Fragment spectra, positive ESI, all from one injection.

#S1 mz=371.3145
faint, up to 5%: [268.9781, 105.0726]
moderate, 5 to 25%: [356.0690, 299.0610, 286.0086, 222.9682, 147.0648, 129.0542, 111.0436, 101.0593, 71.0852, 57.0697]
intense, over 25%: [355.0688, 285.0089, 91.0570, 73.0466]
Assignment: Composition C22H43O4+; not identified further. Much of the strong signal is not assigned to this ion. It comes off at 88 s.

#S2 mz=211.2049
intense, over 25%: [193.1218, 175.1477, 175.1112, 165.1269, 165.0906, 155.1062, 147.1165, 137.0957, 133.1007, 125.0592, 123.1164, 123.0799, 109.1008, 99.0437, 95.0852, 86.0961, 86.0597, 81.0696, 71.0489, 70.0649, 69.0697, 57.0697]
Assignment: Low-mass fragments fit 123.1164 C9H15+, 109.1008 C8H13+, 95.0852 C7H11+, 81.0696 C6H9+, 71.0489 C4H7O+, 69.0697 C5H9+, 57.0697 C4H9+. It comes off at 88 s.

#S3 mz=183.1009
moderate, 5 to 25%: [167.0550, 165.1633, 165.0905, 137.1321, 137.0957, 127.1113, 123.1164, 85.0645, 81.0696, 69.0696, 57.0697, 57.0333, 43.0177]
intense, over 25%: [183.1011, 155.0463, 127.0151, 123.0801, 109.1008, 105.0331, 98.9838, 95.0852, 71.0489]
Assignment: C10H15O3+; most likely C10H14O3 as [M+H]+. No structure assigned. Estimated probability 0.78. It comes off at 88 s.
Fragment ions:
43.0177 = C2H3O+
57.0333 = C3H5O+
57.0697 = C4H9+
69.0696 = C5H9+
71.0489 = C4H7O+
81.0696 = C6H9+
85.0645 = C5H9O+ (C5H6O2 lost)
95.0852 = C7H11+ (C3H4O3 lost)
105.0331 = C7H5O+ (C3H10O2 lost)
109.1008 = C8H13+ (C2H2O3 lost)
123.0801 = C8H11O+ (C2H4O2 lost)
127.1113 = C8H15O+ (C2O2 lost)
137.0957 = C9H13O+ (CH2O2 lost)
165.0905 = C10H13O2+ (H2O lost)
183.1011 = C10H15O3+ (precursor)

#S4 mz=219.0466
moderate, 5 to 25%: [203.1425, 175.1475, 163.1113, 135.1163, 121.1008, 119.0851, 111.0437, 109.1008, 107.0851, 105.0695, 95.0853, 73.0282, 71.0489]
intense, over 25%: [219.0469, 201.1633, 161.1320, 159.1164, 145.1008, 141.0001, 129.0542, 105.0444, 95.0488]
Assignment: Diphenylsulfone, O=S(=O)(c1ccccc1)c1ccccc1; C12H10O2S, [M+H]+. No standard was run. It comes off at 88 s.

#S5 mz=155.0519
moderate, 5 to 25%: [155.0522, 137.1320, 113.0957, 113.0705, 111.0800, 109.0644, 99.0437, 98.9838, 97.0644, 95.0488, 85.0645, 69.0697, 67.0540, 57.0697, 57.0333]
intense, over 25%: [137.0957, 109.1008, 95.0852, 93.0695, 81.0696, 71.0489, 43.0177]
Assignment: Ion formula probably C8H11OS+. Estimated probability 0.80. It comes off at 89 s.
Fragment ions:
43.0177 = C2H3O+
57.0333 = C3H5O+ (C5H6S lost)
57.0697 = C4H9+ (C4H2OS lost)
67.0540 = C5H7+ (C3H4OS lost)
69.0697 = C5H9+ (C3H2OS lost)
71.0489 = C4H7O+ (C4H4S lost)
81.0696 = C6H9+ (C2H2OS lost)
85.0645 = C5H9O+ (C3H2S lost)
93.0695 = C7H9+ (CH2OS lost)
95.0488 = C6H7O+ (C2H4S lost)
95.0852 = C7H11+ (COS lost)
97.0644 = C6H9O+ (C2H2S lost)
109.0644 = C7H9O+ (CH2S lost)
111.0800 = C7H11O+ (CS lost)
155.0522 = C8H11OS+ (precursor)

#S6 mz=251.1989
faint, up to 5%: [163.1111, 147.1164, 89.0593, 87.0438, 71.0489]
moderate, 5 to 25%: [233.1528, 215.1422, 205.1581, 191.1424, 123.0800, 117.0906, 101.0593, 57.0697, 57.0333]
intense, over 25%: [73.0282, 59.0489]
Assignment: C16H27O2+; most likely C16H26O2 as [M+H]+. No structure assigned. Estimated probability 0.77. It comes off at 89 s.
Fragment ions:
57.0333 = C3H5O+
57.0697 = C4H9+
59.0489 = C3H7O+
71.0489 = C4H7O+
73.0282 = C3H5O2+
87.0438 = C4H7O2+
101.0593 = C5H9O2+
117.0906 = C6H13O2+
123.0800 = C8H11O+
147.1164 = C11H15+
163.1111 = C11H15O+ (C5H12O lost)
191.1424 = C13H19O+ (C3H8O lost)
205.1581 = C14H21O+ (C2H6O lost)

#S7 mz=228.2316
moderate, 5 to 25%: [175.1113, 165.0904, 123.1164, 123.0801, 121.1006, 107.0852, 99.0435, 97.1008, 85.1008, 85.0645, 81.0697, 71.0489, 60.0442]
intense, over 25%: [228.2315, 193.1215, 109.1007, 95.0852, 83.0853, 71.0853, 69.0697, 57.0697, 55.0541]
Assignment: Ion formula probably C14H30NO+. Estimated probability 0.69. It comes off at 89 s.
Fragment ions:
55.0541 = C4H7+
57.0697 = C4H9+
60.0442 = C2H6NO+
69.0697 = C5H9+
71.0489 = C4H7O+
71.0853 = C5H11+
81.0697 = C6H9+
83.0853 = C6H11+
85.0645 = C5H9O+
85.1008 = C6H13+
95.0852 = C7H11+
97.1008 = C7H13+
107.0852 = C8H11+
109.1007 = C8H13+
121.1006 = C9H13+
123.1164 = C9H15+
228.2315 = C14H30NO+ (precursor)

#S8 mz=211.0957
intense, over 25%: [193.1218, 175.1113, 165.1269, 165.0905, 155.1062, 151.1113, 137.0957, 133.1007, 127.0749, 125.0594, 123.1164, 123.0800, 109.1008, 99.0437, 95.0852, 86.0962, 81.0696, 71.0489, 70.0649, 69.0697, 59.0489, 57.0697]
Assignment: Precursor loses CH2O2 to 165.0905, C2H2O3 to 137.0957. Low-mass fragments fit 165.0905 C10H13O2+, 155.1062 C9H15O2+, 151.1113 C10H15O+, 137.0957 C9H13O+, 127.0749 C7H11O2+, 125.0594 C7H9O2+, 123.1164 C9H15+, 123.0800 C8H11O+, 109.1008 C8H13+, 99.0437 C5H7O2+, 95.0852 C7H11+, 81.0696 C6H9+, 71.0489 C4H7O+, 70.0649 C4H8N+, 69.0697 C5H9+, 59.0489 C3H7O+, 57.0697 C4H9+. Commonly read as 70.0649 (proline immonium), though other structures fit. It comes off at 89 s.

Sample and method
Organism or sample type: Archangium primigenium
Mass spectrometer: Orbitrap Fusion
Method: Orbitrap Fusion
Study: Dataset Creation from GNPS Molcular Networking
Keywords: Archangium
